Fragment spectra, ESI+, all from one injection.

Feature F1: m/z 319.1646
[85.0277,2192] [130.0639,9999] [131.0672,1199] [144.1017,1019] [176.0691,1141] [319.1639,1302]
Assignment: Tentatively C[N+](C)(C)CC(CC(=O)[O-])OC(=O)Cc1c[nH]c2ccccc12 (C17H22N2O4, [M+H]+). Class: Indoles and derivatives. Retention 171 s.
Assigned peaks: 85.0277 C4H5O2+; 130.0639 C9H8N+ loss of C8H15NO4; 176.0691 C10H10NO2+ loss of C7H13NO2; 319.1639 C17H23N2O4+ (precursor)
Candidates for C17H22N2O4 [M+H]+, with the chance of each: 64% C[N+](C)(C)CC(CC(=O)[O-])OC(=O)Cc1c[nH]c2ccccc12; 36% none of these

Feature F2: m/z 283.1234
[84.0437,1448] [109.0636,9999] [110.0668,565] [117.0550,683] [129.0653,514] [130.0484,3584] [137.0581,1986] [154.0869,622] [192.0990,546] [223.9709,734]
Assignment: Fragments with one fitting formula: 130.0484 C5H8NO3+, 84.0437 C4H6NO+. Retention 173 s.

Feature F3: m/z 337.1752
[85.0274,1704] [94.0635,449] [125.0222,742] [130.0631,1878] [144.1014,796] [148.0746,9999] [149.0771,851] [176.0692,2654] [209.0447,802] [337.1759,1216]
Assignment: Ion formula probably C17H25N2O5+. Retention 173 s.
Assigned peaks: 85.0274 C4H5O2+; 94.0635 C6H8N+; 125.0222 C6H5O3+; 130.0631 C9H8N+; 144.1014 C7H14NO2+ loss of C10H11NO3; 148.0746 C9H10NO+ loss of C8H15NO4; 176.0692 C10H10NO2+ loss of C7H15NO3; 337.1759 C17H25N2O5+ (precursor)
Candidates for C17H24N2O5 [M+H]+, with the chance of each: 14% C[N+](C)(C)CC(CC(=O)[O-])OC(=O)CCC(=O)Nc1ccccc1 (in silico); 86% none of these

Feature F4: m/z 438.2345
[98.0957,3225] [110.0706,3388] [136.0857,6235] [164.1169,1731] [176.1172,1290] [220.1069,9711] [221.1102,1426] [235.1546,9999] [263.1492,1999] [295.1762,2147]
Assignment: Precursor loses C8H13NO5 to 235.1546. Fragments with one fitting formula: 136.0857 C7H10N3+, 98.0957 C6H12N+. Retention 175 s.

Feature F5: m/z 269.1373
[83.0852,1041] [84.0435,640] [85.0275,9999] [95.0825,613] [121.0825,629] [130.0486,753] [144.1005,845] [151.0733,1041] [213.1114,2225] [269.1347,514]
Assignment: Ion formula probably C14H21O5+. The call may need more than this one scan. Retention 175 s.
Assigned peaks: 83.0852 C6H11+ loss of C8H10O5; 85.0275 C4H5O2+ loss of C10H16O3; 151.0733 C9H11O2+ loss of C5H10O3; 269.1347 C14H21O5+ (precursor)

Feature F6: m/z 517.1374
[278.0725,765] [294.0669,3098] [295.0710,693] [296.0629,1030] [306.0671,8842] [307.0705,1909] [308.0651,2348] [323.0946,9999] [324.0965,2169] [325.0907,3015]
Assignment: Ion formula probably C25H26ClN2O8+. Retention 176 s.

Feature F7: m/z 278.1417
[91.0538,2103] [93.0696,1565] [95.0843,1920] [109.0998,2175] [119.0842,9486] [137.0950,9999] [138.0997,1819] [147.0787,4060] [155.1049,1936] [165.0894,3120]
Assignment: C12H24NO4S+; most likely C12H20O4S as [M+NH4]+. No structure assigned. Retention 178 s.
Assigned peaks: 91.0538 C7H7+ loss of C5H17NO4S; 93.0696 C7H9+ loss of C5H15NO4S; 95.0843 C7H11+ loss of C5H13NO4S; 109.0998 C8H13+ loss of C4H11NO4S; 119.0842 C9H11+ loss of C3H13NO4S; 137.0950 C9H13O+ loss of C3H11NO3S; 147.0787 C10H11O+ loss of C2H13NO3S; 155.1049 C9H15O2+ loss of C3H9NO2S; 165.0894 C10H13O2+ loss of C2H11NO2S

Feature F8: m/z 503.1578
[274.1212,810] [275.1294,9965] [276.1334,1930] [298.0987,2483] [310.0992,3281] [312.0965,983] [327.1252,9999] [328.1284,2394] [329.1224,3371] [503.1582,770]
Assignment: The ion is C25H28ClN2O7+. Retention 182 s.

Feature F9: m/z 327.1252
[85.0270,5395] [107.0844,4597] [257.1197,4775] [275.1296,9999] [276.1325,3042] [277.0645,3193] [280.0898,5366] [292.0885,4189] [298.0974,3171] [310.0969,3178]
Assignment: C19H20ClN2O+; most likely C19H19ClN2O as [M+H]+. No structure assigned. Retention 184 s.

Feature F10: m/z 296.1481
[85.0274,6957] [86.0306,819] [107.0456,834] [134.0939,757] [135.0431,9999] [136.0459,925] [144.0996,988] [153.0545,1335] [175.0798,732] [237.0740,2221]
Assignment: The ion is C15H22NO5+. This scan alone may not settle the call. Retention 186 s.
Assigned peaks: 85.0274 C4H5O2+; 135.0431 C8H7O2+ loss of C7H15NO3; 144.0996 C7H14NO2+ loss of C8H8O3; 237.0740 C12H13O5+ loss of C3H9N

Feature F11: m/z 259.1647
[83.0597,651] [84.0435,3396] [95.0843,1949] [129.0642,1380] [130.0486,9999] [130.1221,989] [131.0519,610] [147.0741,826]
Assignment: Tentatively 4-methylhexanoylglutamine, CCC(C)CCC(=O)NC(CCC(N)=O)C(=O)O or a related isomer (C12H22N2O4, [M+H]+). Class: Carboxylic acids and derivatives. Retention 191 s.
Assigned peaks: 83.0597 C4H7N2+ loss of C8H16O4; 84.0435 C4H6NO+ loss of C8H17NO3; 95.0843 C7H11+ loss of C5H12N2O4; 129.0642 C5H9N2O2+ loss of C7H14O2; 130.0486 C5H8NO3+ loss of C7H15NO; 130.1221 C7H16NO+ loss of C5H7NO3; 147.0741 C5H11N2O3+ loss of C7H12O
Candidates for C12H22N2O4 [M+H]+, with the chance of each: 30% Gln-C7:0, CCCCCCC(=O)NC(CCC(N)=O)C(=O)O; 14% 4-methylhexanoylglutamine, CCC(C)CCC(=O)NC(CCC(N)=O)C(=O)O; 4% CC(C)CCCC(=O)NC(CCC(N)=O)C(=O)O (in silico); 52% none of these

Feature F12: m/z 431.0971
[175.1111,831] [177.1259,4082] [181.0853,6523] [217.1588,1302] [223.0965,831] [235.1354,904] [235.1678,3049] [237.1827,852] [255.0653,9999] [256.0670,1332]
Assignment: Ion formula probably C21H19O10+. This scan alone may not settle the call. Retention 193 s.

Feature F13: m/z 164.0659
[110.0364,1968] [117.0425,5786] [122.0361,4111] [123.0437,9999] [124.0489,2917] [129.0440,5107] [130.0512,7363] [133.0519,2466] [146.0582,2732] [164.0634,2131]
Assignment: No confident match or formula. Retention 194 s.

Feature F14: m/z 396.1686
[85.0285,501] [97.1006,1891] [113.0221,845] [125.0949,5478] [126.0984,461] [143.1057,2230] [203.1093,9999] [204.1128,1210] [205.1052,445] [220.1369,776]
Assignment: Ion formula probably C16H30NO8S+. Retention 195 s.

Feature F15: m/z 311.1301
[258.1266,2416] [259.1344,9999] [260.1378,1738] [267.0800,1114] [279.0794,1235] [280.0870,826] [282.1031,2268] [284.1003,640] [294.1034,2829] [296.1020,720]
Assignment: [M+H]+ of C19H19ClN2, probably Desloratadine, Clc1ccc2c(c1)CCc1cccnc1C2=C1CCNCC1. Retention 197 s.

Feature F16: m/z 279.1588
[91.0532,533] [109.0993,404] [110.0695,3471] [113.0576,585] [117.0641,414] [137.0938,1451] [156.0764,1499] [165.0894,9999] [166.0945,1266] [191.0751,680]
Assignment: C16H23O4+; most likely C16H22O4 as [M+H]+. No structure assigned. This scan alone may not settle the call. Retention 202 s.
Assigned peaks: 91.0532 C7H7+ loss of C9H16O4; 109.0993 C8H13+ loss of C8H10O4; 165.0894 C10H13O2+ loss of C6H10O2
Candidates for C16H22O4 [M+H]+, with the chance of each: 26% alpha-Cehc, Cc1c(C)c2c(c(C)c1O)CCC(C)(CCC(=O)O)O2; 9% alpha-tocopheronolactone, Cc1c(C)c(O)c(CCC2(C)CCC(=O)O2)c(C)c1O; 7% COC(=O)CCC1CCc2c(C)c(O)c(C)c(C)c2O1; 6% CC(=O)OCC1(C)CCc2c(C)c(O)c(C)c(C)c2O1; 52% none of these

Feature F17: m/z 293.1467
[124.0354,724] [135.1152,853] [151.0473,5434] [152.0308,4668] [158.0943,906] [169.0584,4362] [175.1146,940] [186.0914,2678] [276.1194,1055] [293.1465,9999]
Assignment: Precursor loses NH3 to 276.1194. Fragments with one fitting formula: 169.0584 C7H9N2O3+, 158.0943 C11H12N+, 135.1152 C10H15+. Retention 206 s.

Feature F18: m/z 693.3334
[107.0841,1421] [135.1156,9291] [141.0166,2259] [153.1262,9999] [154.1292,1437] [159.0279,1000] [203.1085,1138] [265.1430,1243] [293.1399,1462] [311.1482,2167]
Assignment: Ion formula probably C32H53O16+. Retention 209 s.
Assigned peaks: 107.0841 C8H11+; 135.1156 C10H15+; 141.0166 C6H5O4+; 153.1262 C10H17O+; 159.0279 C6H7O5+

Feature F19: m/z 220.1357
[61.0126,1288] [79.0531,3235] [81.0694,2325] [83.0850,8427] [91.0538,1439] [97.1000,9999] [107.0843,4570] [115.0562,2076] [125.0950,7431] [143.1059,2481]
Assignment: Ion formula probably C10H22NO2S+. The call may need more than this one scan. Retention 210 s.
Assigned peaks: 79.0531 C6H7+ loss of C4H15NO2S; 81.0694 C6H9+ loss of C4H13NO2S; 83.0850 C6H11+ loss of C4H11NO2S; 91.0538 C7H7+ loss of C3H15NO2S; 97.1000 C7H13+ loss of C3H9NO2S; 107.0843 C8H11+ loss of C2H11NO2S; 115.0562 C6H11S+ loss of C4H11NO2; 125.0950 C8H13O+ loss of C2H9NOS; 143.1059 C8H15O2+ loss of C2H7NS

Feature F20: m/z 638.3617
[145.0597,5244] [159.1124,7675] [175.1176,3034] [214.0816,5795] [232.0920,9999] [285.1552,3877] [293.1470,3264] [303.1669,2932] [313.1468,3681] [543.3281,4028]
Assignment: Fragments with one fitting formula: 145.0597 C5H9N2O3+. Retention 211 s.

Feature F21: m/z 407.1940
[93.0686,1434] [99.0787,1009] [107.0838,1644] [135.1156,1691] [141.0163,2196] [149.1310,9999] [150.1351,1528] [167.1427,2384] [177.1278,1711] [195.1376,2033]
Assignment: Fragments with one fitting formula: 149.1310 C11H17+, 135.1156 C10H15+, 107.0838 C8H11+, 93.0686 C7H9+. Retention 212 s.

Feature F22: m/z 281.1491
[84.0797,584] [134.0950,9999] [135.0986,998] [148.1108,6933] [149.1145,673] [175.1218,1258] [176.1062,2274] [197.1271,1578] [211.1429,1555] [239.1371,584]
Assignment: C14H21N2O4+; most likely C14H20N2O4 as [M+H]+. No structure assigned. Retention 213 s.
Assigned peaks: 84.0797 C5H10N+ loss of C9H11NO4; 134.0950 C9H12N+ loss of C5H9NO4; 148.1108 C10H14N+ loss of C4H7NO4; 175.1218 C11H15N2+ loss of C3H6O4; 176.1062 C11H14NO+ loss of C3H7NO3; 197.1271 C10H17N2O2+ loss of C4H4O2; 211.1429 C11H19N2O2+ loss of C3H2O2; 239.1371 C12H19N2O3+ loss of C2H2O
Candidates for C14H20N2O4 [M+H]+, with the chance of each: 17% CC(=O)NC(CCCCn1c(C)ccc1C=O)C(=O)O (in silico); 83% none of these

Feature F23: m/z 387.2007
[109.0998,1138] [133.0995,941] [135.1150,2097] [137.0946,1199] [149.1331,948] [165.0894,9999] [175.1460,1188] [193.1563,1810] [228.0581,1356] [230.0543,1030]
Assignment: Ion formula probably C19H31O8+. The call may need more than this one scan. Retention 217 s.
Assigned peaks: 109.0998 C8H13+; 133.0995 C10H13+; 135.1150 C10H15+; 137.0946 C9H13O+; 165.0894 C10H13O2+; 175.1460 C13H19+; 193.1563 C13H21O+ loss of C6H10O7

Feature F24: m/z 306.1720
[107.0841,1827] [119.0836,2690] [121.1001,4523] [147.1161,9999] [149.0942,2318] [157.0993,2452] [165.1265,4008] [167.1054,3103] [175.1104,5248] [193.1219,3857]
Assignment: C14H28NO4S+; most likely C14H24O4S as [M+NH4]+. No structure assigned. Retention 219 s.
Assigned peaks: 107.0841 C8H11+ loss of C6H17NO4S; 119.0836 C9H11+ loss of C5H17NO4S; 121.1001 C9H13+ loss of C5H15NO4S; 147.1161 C11H15+ loss of C3H13NO4S; 149.0942 C10H13O+ loss of C4H15NO3S; 157.0993 C12H13+ loss of C2H15NO4S; 165.1265 C11H17O+ loss of C3H11NO3S; 167.1054 C10H15O2+ loss of C4H13NO2S; 175.1104 C12H15O+ loss of C2H13NO3S

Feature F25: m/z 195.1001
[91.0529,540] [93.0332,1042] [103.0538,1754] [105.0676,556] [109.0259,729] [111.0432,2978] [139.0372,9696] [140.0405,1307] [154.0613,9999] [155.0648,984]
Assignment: The ion is C11H15O3+. Class: Phenols. Retention 220 s.
Assigned peaks: 91.0529 C7H7+ loss of C4H8O3; 93.0332 C6H5O+ loss of C5H10O2; 103.0538 C8H7+ loss of C3H8O3; 111.0432 C6H7O2+ loss of C5H8O; 139.0372 C7H7O3+ loss of C4H8; 154.0613 C8H10O3+•

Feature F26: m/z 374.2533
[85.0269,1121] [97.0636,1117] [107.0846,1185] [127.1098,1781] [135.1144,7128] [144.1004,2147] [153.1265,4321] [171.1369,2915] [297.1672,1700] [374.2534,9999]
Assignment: Fragments with one fitting formula: 171.1369 C10H19O2+, 153.1265 C10H17O+, 144.1004 C7H14NO2+, 107.0846 C8H11+, 85.0269 C4H5O2+. Retention 222 s.

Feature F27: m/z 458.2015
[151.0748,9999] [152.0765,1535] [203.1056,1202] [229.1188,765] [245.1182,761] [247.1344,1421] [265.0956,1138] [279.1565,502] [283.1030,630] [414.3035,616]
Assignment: C21H32NO10+; most likely C21H28O10 as [M+NH4]+. No structure assigned. This scan alone may not settle the call. Retention 223 s.
Assigned peaks: 151.0748 C9H11O2+; 203.1056 C13H15O2+; 247.1344 C18H17N+•; 279.1565 C16H23O4+ loss of C5H9NO6
Candidates for C21H28O10 [M+NH4]+, with the chance of each: 13% gamma-CEHC glucuronide, Cc1c(OC2OC(C(=O)O)C(O)C(O)C2O)cc2c(c1C)OC(C)(CCC(=O)O)CC2; 87% none of these

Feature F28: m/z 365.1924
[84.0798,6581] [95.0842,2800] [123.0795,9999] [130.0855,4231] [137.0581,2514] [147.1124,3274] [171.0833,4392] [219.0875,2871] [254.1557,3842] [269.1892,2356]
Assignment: Ion formula probably C16H33N2O3S2+. Retention 225 s.
Assigned peaks: 84.0798 C5H10N+; 95.0842 C7H11+; 123.0795 C8H11O+; 130.0855 C6H12NO2+; 137.0581 C8H9O2+; 147.1124 C6H15N2O2+; 254.1557 C14H24NOS+ loss of C2H9NO2S
Candidates for C16H32N2O3S2 [M+H]+, with the chance of each: 12% CSCCC(CCCCC(=O)NCCCCC(N)C(=O)O)SC (in silico); 88% none of these

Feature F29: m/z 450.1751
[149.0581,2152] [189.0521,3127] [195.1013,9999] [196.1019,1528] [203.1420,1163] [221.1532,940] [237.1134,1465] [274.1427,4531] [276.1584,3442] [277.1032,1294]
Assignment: The ion is C22H28NO9+. This scan alone may not settle the call. Retention 226 s.

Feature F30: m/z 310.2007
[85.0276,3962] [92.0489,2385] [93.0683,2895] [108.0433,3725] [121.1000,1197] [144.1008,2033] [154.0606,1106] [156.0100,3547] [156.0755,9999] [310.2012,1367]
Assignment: The ion is C17H28NO4+. Class: Fatty Acyls. Retention 226 s.
Assigned peaks: 85.0276 C4H5O2+; 92.0489 C6H6N+; 93.0683 C7H9+; 108.0433 C6H6NO+; 121.1000 C9H13+ loss of C8H15NO4; 144.1008 C7H14NO2+ loss of C10H14O2; 154.0606 C8H10O3+•; 310.2012 C17H28NO4+ (precursor)

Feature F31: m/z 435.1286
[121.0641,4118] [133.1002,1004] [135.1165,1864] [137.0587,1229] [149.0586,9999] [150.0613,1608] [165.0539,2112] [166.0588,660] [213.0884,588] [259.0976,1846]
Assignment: C21H23O10+; most likely C21H22O10 as [M+H]+. No structure assigned. Retention 230 s.
Assigned peaks: 121.0641 C8H9O+; 133.1002 C10H13+; 135.1165 C10H15+; 137.0587 C8H9O2+; 149.0586 C9H9O2+; 165.0539 C9H9O3+; 213.0884 C14H13O2+
Candidates for C21H22O10 [M+H]+, with the chance of each: 33% CC(C(=O)c1ccc(OC2OC(C(=O)O)C(O)C(O)C2O)cc1O)c1ccc(O)cc1; 67% none of these

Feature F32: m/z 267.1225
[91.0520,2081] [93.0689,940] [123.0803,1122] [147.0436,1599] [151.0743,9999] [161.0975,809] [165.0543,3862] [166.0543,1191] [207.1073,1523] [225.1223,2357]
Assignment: Ion formula probably C14H19O5+. This scan alone may not settle the call. Retention 230 s.
Assigned peaks: 93.0689 C7H9+ loss of C7H10O5; 123.0803 C8H11O+ loss of C6H8O4; 147.0436 C9H7O2+ loss of C5H12O3; 151.0743 C9H11O2+ loss of C5H8O3

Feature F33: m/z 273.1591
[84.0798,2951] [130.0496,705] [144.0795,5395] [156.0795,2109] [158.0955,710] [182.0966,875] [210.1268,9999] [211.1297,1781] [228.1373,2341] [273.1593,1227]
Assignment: C16H21N2O2+; most likely C16H20N2O2 as [M+H]+. No structure assigned. Class: Carboxylic acids and derivatives. This scan alone may not settle the call. Retention 231 s.
Assigned peaks: 84.0798 C5H10N+ loss of C11H11NO2; 144.0795 C10H10N+ loss of C6H11NO2; 156.0795 C11H10N+ loss of C5H11NO2; 158.0955 C11H12N+ loss of C5H9NO2; 210.1268 C15H16N+ loss of CH5NO2; 228.1373 C15H18NO+ loss of CH3NO; 273.1593 C16H21N2O2+ (precursor)

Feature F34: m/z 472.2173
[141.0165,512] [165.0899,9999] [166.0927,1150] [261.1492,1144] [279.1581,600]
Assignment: [M+NH4]+ of C22H30O10; probably alpha-CEHC glucuronide, Cc1c(C)c2c(c(C)c1OC1OC(C(=O)O)C(O)C(O)C1O)CCC(C)(CCC(=O)O)O2 or a near isomer. Class: Organooxygen compounds. Retention 232 s.
Assigned peaks: 141.0165 C6H5O4+; 165.0899 C10H13O2+; 261.1492 C19H19N+•
Candidates for C22H30O10 [M+NH4]+, with the chance of each: 36% alpha-CEHC glucuronide, Cc1c(C)c2c(c(C)c1OC1OC(C(=O)O)C(O)C(O)C1O)CCC(C)(CCC(=O)O)O2; 64% none of these

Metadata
Source: Homo sapiens
Instrument: maXis
Study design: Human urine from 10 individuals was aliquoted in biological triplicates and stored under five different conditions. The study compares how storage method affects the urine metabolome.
Run details: treatment: flash freeze; material: urine
Data set: Urine Storage Study 5.16.22
